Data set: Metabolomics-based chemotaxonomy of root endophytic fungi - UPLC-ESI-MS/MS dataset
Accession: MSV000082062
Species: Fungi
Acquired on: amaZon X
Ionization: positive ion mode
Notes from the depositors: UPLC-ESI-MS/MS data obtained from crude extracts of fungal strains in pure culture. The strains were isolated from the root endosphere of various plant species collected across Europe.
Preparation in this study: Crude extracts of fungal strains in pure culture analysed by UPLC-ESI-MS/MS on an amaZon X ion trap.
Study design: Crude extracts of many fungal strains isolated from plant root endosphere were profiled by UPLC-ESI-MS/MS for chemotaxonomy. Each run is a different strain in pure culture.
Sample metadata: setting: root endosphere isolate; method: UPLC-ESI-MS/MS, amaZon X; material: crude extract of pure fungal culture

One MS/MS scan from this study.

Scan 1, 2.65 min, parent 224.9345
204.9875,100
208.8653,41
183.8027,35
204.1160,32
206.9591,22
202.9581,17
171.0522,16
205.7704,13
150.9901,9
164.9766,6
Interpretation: Reads as inorganic or metal-containing ion.
